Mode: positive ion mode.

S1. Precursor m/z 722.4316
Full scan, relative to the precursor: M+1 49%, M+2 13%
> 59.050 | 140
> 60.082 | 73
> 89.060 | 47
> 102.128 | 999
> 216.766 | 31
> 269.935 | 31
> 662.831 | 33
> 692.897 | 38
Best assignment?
Formula candidates: C35H64NO14+, score 0.62. If C35H64NO14+: fragments: 89.060 C4H9O2+, 59.050 C3H7O+. tR 379 s.

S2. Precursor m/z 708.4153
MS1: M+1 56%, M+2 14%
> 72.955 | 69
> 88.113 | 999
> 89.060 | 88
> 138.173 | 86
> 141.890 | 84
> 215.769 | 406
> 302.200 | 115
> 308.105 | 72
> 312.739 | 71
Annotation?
By mass alone: 89.060 C4H9O2+, 88.113 C5H14N+. tR 380 s.

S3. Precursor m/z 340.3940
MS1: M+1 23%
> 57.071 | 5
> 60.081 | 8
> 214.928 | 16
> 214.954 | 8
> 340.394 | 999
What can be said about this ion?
Ion formula probably C23H50N+. A better scan would help confirm this. tR 379 s.

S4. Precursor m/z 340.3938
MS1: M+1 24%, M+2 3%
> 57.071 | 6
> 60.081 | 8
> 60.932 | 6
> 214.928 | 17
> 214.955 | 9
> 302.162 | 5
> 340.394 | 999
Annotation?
Composition C23H50N+; not identified further. A better scan would help confirm this. tR 391 s.

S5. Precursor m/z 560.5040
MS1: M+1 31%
> 60.915 | 217
> 67.055 | 283 <C5H7+>
> 69.070 | 290 <C5H9+>
> 81.070 | 486 <C6H9+>
> 83.086 | 302 <C6H11+>
> 95.086 | 590 <C7H11+>
> 97.102 | 232 <C7H13+>
> 109.101 | 480 <C8H13+>
> 111.081 | 193 <C7H11O+>
> 121.101 | 218 <C9H13+>
> 123.117 | 276 <C9H15+>
> 133.101 | 204 <C10H13+>
> 147.116 | 205
> 161.132 | 195 <C12H17+>
> 214.985 | 999
> 245.226 | 479
> 263.237 | 786 <C18H31O+>
> 280.263 | 337
Identity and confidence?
Composition C36H66NO3+; not identified further. (p = 0.94). tR 367 s.

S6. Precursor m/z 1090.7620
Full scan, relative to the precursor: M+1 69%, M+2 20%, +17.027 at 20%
> 86.097 | 276 <C5H12N+>
> 100.112 | 709 <C6H14N+>
> 114.092 | 473 <C6H12NO+>
> 128.107 | 313 <C7H14NO+>
> 142.086 | 999 <C7H12NO2+>
> 156.102 | 592 <C8H14NO2+>
> 171.149 | 245
> 199.144 | 701 <C10H19N2O2+>
> 210.150 | 245 <C12H20NO2+>
> 224.164 | 995 <C13H22NO2+>
> 270.182 | 300 <C13H24N3O3+>
> 298.212 | 422
> 323.233 | 280
> 341.219 | 281
> 397.281 | 292
> 425.312 | 567
> 567.385 | 254
> 694.491 | 296
Identity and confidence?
Ion C55H100N11O11+, likely [M+H]+ of C55H99N11O11; structure open. (p = 0.78). tR 385 s.
Ranked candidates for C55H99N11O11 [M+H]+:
  CCC1NC(=O)CN(C)C(=O)C(C(C)C)N(C)C(=O)C(CC(C)C)N(C)C(=O)C(CC(C)C)N(C)C(=O)C(C)NC(=O)C(C)NC(=O)C(CC(C)C)N(C)C(=O)C(C(C)C)NC(=O)C(CC(C)C)N(C)C(=O)CN(C)C1=O: 17%
  something else: 83%

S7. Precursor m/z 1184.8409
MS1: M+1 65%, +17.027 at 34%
> 100.112 | 759 <C6H14N+>
> 128.107 | 314 <C7H14NO+>
> 142.086 | 338 <C7H12NO2+>
> 156.102 | 453
> 171.150 | 372 <C9H19N2O+>
> 199.144 | 961
> 210.149 | 320 <C12H20NO2+>
> 223.181 | 372 <C13H23N2O+>
> 224.164 | 999 <C13H22NO2+>
> 251.176 | 461 <C14H23N2O2+>
> 298.212 | 547 <C11H24N9O+>
> 322.213 | 576 <C17H28N3O3+>
> 323.234 | 442 <C18H31N2O3+>
> 397.282 | 243
> 425.312 | 755
> 449.309 | 297 <C19H41N6O6+>
> 675.479 | 405
> 1184.834 | 334 <C62H110N11O11+ (precursor)>
What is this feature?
[M+H]+ of C62H109N11O11; a weak lead is CC=CCC(C)C=C1C(=O)NC(CC)C(=O)N(C)CC(=O)N(C)C(CC(C)C)C(=O)NC(C(C)C)C(=O)N(C)C(CC(C)C)C(=O)NC(C)C(=O)NC(C)C(=O)N(C)C(CC(C)C)C(=O)N(C)C(CC(C)C)C(=O)N(C)C(C(C)C)C(=O)N1C or something close to it. (p = 0.52). tR 390 s.
Ranked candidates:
  CC=CCC(C)C=C1C(=O)NC(CC)C(=O)N(C)CC(=O)N(C)C(CC(C)C)C(=O)NC(C(C)C)C(=O)N(C)C(CC(C)C)C(=O)NC(C)C(=O)NC(C)C(=O)N(C)C(CC(C)C)C(=O)N(C)C(CC(C)C)C(=O)N(C)C(C(C)C)C(=O)N1C as [M+H]+: 21%
  CC=CCC(C)C1CC(C)C2C(=O)N(C)C1C(=O)NC(CC)C(=O)N(C)CC(=O)N(C)C(CC(C)C)C(=O)NC(C(C)C)C(=O)N(C)C(CC(C)C)C(=O)NC(C)C(=O)NC(C)C(=O)N(C)C(CC(C)C)C(=O)N(C)C(CC(C)C)C(=O)N2C as [M+H]+: 5%
  Isocyclosporin A, CC=CCC(C)C1OC(=O)C(C(C)C)N(C)C(=O)C(CC(C)C)N(C)C(=O)C(CC(C)C)N(C)C(=O)C(C)NC(=O)C(C)NC(=O)C(CC(C)C)N(C)C(=O)C(C(C)C)NC(=O)C(CC(C)C)N(C)C(=O)CN(C)C(=O)C(CC)NC(=O)C1NC as [M+H-H2O]+: 3%
  something else: 71%

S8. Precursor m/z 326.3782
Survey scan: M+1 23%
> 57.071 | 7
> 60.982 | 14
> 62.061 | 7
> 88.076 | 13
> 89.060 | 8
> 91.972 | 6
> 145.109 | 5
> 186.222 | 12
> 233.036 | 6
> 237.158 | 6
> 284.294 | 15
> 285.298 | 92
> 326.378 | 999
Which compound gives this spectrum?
Ion formula probably C22H48N+. tR 371 s.

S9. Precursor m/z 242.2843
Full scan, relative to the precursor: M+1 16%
> 142.159 | 30 <C9H20N+>
> 184.206 | 10 <C12H26N+>
> 186.222 | 22 <C12H28N+>
> 242.284 | 999 <C16H36N+ (precursor)>
Annotation?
Likely Tetrabutylammonium, CCCC[N+](CCCC)(CCCC)CCCC or a close isomer (C16H36N, [M]+). Likely class: Organonitrogen compounds. (p = 0.88). tR 387 s.
Ranked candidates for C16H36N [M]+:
  Tetrabutylammonium, CCCC[N+](CCCC)(CCCC)CCCC: 48%
  something else: 52%

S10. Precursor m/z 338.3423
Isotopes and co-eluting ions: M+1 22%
> 57.071 | 199 <C4H9+>
> 67.055 | 98 <C5H7+>
> 69.071 | 201 <C5H9+>
> 71.086 | 150 <C5H11+>
> 81.070 | 183 <C6H9+>
> 83.086 | 235 <C6H11+>
> 95.086 | 188 <C7H11+>
> 97.102 | 293 <C7H13+>
> 109.101 | 122 <C8H13+>
> 111.117 | 146 <C8H15+>
> 114.092 | 115 <C6H12NO+>
> 128.107 | 99 <C7H14NO+>
> 135.117 | 144 <C10H15+>
> 149.133 | 106 <C11H17+>
> 214.845 | 149
> 303.304 | 143
> 321.314 | 176
> 338.341 | 999 <C22H44NO+ (precursor)>
Identity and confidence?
Ion C22H44NO+, likely [M+H]+ of C22H43NO; structure open. (p = 0.93). tR 376 s.

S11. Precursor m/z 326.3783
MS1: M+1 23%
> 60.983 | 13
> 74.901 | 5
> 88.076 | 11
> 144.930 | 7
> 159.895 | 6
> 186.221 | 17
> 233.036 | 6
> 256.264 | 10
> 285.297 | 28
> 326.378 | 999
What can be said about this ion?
Ion formula probably C22H48N+. tR 383 s.

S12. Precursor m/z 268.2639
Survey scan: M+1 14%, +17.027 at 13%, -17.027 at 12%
> 57.071 | 14 <C4H9+>
> 58.066 | 8 <C3H8N+>
> 69.070 | 6 <C5H9+>
> 71.086 | 12 <C5H11+>
> 83.086 | 12 <C6H11+>
> 95.086 | 8 <C7H11+>
> 109.102 | 8 <C8H13+>
> 136.062 | 6
> 211.206 | 13 <C14H27O+>
> 212.121 | 27
> 265.723 | 5
> 268.264 | 999 <C17H34NO+ (precursor)>
What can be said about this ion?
Composition C17H34NO+; not identified further. (p = 1.00). tR 374 s.

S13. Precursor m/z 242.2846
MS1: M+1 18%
> 142.159 | 29 <C9H20N+>
> 184.206 | 7 <C12H26N+>
> 186.222 | 20 <C12H28N+>
> 242.284 | 999 <C16H36N+ (precursor)>
Best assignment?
Likely Tetrabutylammonium, CCCC[N+](CCCC)(CCCC)CCCC or a close isomer (C16H36N, [M]+). (p = 0.88). tR 376 s.
Ranked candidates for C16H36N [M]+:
  Tetrabutylammonium, CCCC[N+](CCCC)(CCCC)CCCC: 48%
  something else: 52%

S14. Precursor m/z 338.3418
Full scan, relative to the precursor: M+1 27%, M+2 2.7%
> 57.071 | 214 <C4H9+>
> 69.070 | 235 <C5H9+>
> 71.086 | 152 <C5H11+>
> 81.070 | 150 <C6H9+>
> 83.086 | 342 <C6H11+>
> 85.102 | 102 <C6H13+>
> 95.086 | 196 <C7H11+>
> 97.102 | 316 <C7H13+>
> 109.101 | 128 <C8H13+>
> 111.117 | 157 <C8H15+>
> 114.092 | 123 <C6H12NO+>
> 121.101 | 117 <C9H13+>
> 135.117 | 148 <C10H15+>
> 149.132 | 123 <C11H17+>
> 256.264 | 160 <C16H34NO+>
> 303.305 | 211 <C22H39+>
> 321.315 | 206 <C22H41O+>
> 338.341 | 999 <C22H44NO+ (precursor)>
Which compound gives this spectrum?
Ion C22H44NO+, likely [M+H]+ of C22H43NO; structure open. (p = 0.95). tR 389 s.

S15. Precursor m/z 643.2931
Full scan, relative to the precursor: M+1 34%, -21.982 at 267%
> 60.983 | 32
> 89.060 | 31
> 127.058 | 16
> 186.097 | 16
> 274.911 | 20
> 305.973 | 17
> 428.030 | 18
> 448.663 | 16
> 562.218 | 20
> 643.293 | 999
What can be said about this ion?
Composition C33H50NaO7P2+; not identified further. This ion alone may not settle the call. tR 379 s.

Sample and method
Sample origin: Mus musculus
Instrument: Thermo Q Exactive HF-X Orbitrap
Material: liver
Extract: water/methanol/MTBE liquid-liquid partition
Genotype: wild type
Strain: C57BL/6J
Method: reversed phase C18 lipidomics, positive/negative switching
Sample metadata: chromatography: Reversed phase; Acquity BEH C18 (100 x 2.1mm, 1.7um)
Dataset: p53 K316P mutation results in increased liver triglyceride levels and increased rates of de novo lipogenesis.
